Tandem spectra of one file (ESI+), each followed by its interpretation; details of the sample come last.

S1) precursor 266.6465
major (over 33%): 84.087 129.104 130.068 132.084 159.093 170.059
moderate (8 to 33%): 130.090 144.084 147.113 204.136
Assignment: No formula scored well. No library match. Retention 2.5 min.

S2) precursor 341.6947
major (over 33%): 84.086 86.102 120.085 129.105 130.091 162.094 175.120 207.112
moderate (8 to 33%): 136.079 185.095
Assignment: No formula scored well. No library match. Retention 2.7 min.

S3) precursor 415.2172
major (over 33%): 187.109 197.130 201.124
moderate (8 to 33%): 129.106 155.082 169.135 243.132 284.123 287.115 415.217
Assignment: Low-mass fragments fit 169.135 C9H17N2O+, 155.082 C7H11N2O2+. No formula scored well. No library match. Retention 2.7 min.

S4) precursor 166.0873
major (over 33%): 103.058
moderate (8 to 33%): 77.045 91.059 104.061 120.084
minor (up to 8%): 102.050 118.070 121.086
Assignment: Tentative composition C9H12NO2+. Some main peaks are unassigned, so the spectrum may be mixed. Retention 1.0 min.

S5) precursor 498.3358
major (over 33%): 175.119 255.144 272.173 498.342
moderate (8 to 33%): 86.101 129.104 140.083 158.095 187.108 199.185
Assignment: C23H44N7O5+; most likely C23H43N7O5 as [M+H]+. No structure assigned. Likely class: Polypeptides. Retention 2.7 min.
Peaks: 498.342 precursor | 272.173 C11H22N5O3+ | 255.144 C9H17N7O2+• | 187.108 C8H15N2O3+ | 175.119 C6H15N4O2+ | 140.083 C6H10N3O+
Chance of each structure for C23H43N7O5 [M+H]+: CCC(C)C(N)C(=O)NC(C(=O)N1CCCC1C(=O)NC(CCCNC(=N)N)C(=O)O)C(C)CC (in silico): 0.05 | CCC(C)C(NC(=O)C(N)CC(C)C)C(=O)N1CCCC1C(=O)NC(CCCNC(=N)N)C(=O)O (in silico): 0.03 | CCC(C)C(N)C(=O)NC(CC(C)C)C(=O)N1CCCC1C(=O)NC(CCCNC(=N)N)C(=O)O (in silico): 0.03 | none of these: 0.89

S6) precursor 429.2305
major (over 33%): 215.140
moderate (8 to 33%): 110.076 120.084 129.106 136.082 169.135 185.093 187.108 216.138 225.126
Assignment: Tentative composition C19H33N4O7+. Retention 2.7 min.
Peaks: 225.126 C14H15N3+• | 216.138 C12H16N4+• | 215.140 C10H19N2O3+ | 187.108 C8H15N2O3+ | 185.093 C8H13N2O3+ | 169.135 C9H17N2O+

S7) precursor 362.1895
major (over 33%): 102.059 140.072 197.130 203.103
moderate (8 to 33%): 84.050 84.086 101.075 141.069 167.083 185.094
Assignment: Composition C15H28N3O7+; not identified further. A better scan would help confirm this. Retention 2.6 min.

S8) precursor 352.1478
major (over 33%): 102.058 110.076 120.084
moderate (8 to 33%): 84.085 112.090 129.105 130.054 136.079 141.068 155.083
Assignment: Tentative composition C16H22N3O6+. Some main peaks are unassigned, so the spectrum may be mixed. Retention 2.7 min.

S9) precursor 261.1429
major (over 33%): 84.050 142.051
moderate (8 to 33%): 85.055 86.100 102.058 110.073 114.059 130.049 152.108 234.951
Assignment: Tentative composition C11H21N2O5+. Some main peaks are unassigned, so the spectrum may be mixed. Retention 2.4 min.

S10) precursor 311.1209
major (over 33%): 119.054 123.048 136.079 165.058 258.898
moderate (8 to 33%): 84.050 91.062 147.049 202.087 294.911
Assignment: Composition C14H19N2O6+; not identified further. Some main peaks are unassigned, so the spectrum may be mixed. Retention 1.3 min.

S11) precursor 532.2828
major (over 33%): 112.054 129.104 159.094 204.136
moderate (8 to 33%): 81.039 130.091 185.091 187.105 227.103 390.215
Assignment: Tentative composition C25H38N7O6+. A better scan would help confirm this. Retention 2.6 min.

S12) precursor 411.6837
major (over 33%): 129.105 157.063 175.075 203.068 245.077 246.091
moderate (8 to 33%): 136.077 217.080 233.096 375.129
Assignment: No formula scored well. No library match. Retention 2.6 min.

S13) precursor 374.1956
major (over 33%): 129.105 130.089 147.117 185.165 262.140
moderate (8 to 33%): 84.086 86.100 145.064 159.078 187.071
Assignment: Low-mass fragments fit 159.078 C6H11N2O3+. No formula scored well. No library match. Retention 2.1 min.

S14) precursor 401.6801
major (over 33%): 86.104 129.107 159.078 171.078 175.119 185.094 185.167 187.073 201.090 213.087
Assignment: No formula scored well. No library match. Retention 2.6 min.

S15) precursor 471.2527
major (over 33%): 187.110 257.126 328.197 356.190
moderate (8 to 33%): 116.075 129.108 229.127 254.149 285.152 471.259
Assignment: Tentative composition C20H35N6O7+. This spectrum alone may not be enough to confirm it. Retention 2.5 min.
Peaks: 471.259 precursor | 257.126 C10H17N4O4+ | 187.110 C8H15N2O3+

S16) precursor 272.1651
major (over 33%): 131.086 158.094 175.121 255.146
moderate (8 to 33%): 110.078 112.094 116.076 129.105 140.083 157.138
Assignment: Low-mass fragments fit 131.086 C10H11+. No formula scored well. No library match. Retention 2.6 min.

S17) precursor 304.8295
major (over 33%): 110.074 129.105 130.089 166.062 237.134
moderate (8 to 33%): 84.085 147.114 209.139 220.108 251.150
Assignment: No formula scored well. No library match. Retention 2.6 min.

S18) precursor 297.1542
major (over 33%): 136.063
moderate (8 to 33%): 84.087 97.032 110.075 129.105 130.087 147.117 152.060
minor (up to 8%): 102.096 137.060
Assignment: Low-mass fragments fit 147.117 C11H15+, 130.087 C6H12NO2+. No formula scored well. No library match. Retention 2.3 min.

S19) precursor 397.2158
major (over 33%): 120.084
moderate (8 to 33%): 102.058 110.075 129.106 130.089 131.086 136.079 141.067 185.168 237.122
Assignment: Low-mass fragments fit 141.067 C6H9N2O2+, 131.086 C10H11+. No formula scored well. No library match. Retention 2.7 min.

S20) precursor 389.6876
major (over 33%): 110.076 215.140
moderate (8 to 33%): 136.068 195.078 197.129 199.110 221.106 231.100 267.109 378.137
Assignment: No formula scored well. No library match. Retention 2.6 min.

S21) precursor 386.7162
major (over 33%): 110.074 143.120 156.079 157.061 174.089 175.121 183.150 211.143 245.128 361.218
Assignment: Low-mass fragments fit 157.061 C6H9N2O3+. No formula scored well. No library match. Retention 2.8 min.

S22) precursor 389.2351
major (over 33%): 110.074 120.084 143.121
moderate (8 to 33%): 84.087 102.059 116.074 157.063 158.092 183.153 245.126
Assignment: Tentative composition C17H33N4O6+. A better scan would help confirm this. Retention 2.8 min.

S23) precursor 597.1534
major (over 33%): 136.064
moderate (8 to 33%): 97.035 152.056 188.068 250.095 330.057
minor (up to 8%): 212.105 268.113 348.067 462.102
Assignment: Tentative composition C20H26N10O10P+. A better scan would help confirm this. Retention 2.3 min.
Peaks: 250.095 C10H12N5O3+
Chance of each structure for C20H25N10O10P [M+H]+: Nc1ncc2ncn(C3OC(COP(=O)(O)C4C(O)C(CO)OC4n4cnc5c(=O)[nH]c(N)nc54)C(O)C3O)c2n1: 0.07 | Nc1nc2c(ncn2C2OC(CO)C(O)C2P(=O)(O)OCC2OC(n3cnc4c(N)ncnc43)C(O)C2O)c(=O)[nH]1: 0.05 | Nc1nc2c(ncn2C2CC(O)C(COP(=O)(O)OC3CC(n4cnc5c(=O)[nH]c(N)nc54)OC3CO)O2)c(=O)[nH]1: 0.04 | CC1OC(n2cnc3c(N)ncnc32)C(O)C1OP(=O)(O)OCC1OC(n2cnc3c(=O)[nH]c(N)nc32)C(O)C1O: 0.03 | none of these: 0.81

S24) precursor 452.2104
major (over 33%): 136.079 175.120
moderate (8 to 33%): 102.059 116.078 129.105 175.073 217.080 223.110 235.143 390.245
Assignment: No formula scored well. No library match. Retention 2.7 min.

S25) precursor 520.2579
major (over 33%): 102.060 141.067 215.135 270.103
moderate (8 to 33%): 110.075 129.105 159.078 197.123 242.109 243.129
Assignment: Low-mass fragments fit 141.067 C6H9N2O2+. No formula scored well. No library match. Retention 2.5 min.

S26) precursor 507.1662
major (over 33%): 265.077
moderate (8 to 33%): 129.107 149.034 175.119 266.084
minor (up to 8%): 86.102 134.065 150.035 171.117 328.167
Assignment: Composition C20H28N4NaO10+; not identified further. A better scan would help confirm this. Retention 1.1 min.
Peaks: 328.167 C18H22N3O3+ | 175.119 C6H15N4O2+

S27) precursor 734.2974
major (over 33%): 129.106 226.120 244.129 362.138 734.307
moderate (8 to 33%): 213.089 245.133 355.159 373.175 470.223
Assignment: C29H48N7O13S+; most likely C29H47N7O13S as [M+H]+. No structure assigned. Retention 2.8 min.
Peaks: 734.307 precursor | 226.120 C10H16N3O3+ | 213.089 C10H9N6+

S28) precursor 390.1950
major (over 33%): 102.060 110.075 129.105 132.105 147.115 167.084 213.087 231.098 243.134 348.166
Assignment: No formula scored well. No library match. Retention 2.6 min.

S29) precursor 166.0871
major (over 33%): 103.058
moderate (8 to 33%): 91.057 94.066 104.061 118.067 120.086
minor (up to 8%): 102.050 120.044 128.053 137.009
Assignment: Tentative composition C9H12NO2+. Some main peaks are unassigned, so the spectrum may be mixed. Retention 1.5 min.

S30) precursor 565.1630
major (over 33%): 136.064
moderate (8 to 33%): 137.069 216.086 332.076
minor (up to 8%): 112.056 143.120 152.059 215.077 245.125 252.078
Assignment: Tentative composition C20H26N10O8P+. A better scan would help confirm this. Retention 2.4 min.
Peaks: 332.076 C12H10N7O5+ | 252.078 C14H10N3O2+
Chance of each structure for C20H25N10O8P [M+H]+: dApdA, Nc1ncnc2c1ncn2C1CC(O)C(COP(=O)(O)OC2CC(n3cnc4c(N)ncnc43)OC2CO)O1: 0.15 | Nc1ncnc2c1ncn2C1CC(O)C(COP(=O)(O)OCC2OC(n3cnc4c(N)ncnc43)CC2O)O1: 0.06 | Nc1ncnc2c1ncn2C1CC(O)C(COP(=O)(O)OC2CC(CO)OC2n2cnc3c(N)ncnc32)O1: 0.03 | none of these: 0.76

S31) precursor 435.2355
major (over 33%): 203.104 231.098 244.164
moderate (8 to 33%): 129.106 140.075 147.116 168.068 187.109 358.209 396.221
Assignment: Reads as magnesium adduct ion (MgC15H38N3O8Na+). Retention 2.7 min.

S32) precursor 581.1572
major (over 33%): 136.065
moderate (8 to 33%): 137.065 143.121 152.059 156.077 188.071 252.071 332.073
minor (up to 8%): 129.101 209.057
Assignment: Tentative composition C20H26N10O9P+. Likely class: Purine nucleotides. Retention 2.4 min.
Peaks: 156.077 C6H10N3O2+
Chance of each structure for C20H25N10O9P [M+H]+: Nc1nc2c(ncn2C2CC(O)C(COP(=O)(O)OC3CC(n4cnc5c(N)ncnc54)OC3CO)O2)c(=O)[nH]1: 0.34 | Nc1nc2c(ncn2C2CC(OP(=O)(O)OCC3OC(n4cnc5c(N)ncnc54)CC3O)C(CO)O2)c(=O)[nH]1: 0.08 | none of these: 0.58

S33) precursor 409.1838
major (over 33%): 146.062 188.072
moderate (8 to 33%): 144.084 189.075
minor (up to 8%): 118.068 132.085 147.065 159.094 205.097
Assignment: C22H25N4O4+; most likely C22H24N4O4 as [M+H]+. No structure assigned. A better scan would help confirm this. Retention 2.2 min.
Peaks: 188.072 C11H10NO2+

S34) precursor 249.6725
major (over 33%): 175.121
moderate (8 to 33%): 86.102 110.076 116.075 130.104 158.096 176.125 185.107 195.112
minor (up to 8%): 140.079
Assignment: No formula scored well. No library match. Retention 2.6 min.

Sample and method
Species: Mus musculus
Instrument: maXis 4G
Sample metadata: extract: methanol-water (7:3); treatment: PLT bile acid gavage; material: ileum
Data set: Bile acids gavage experiment
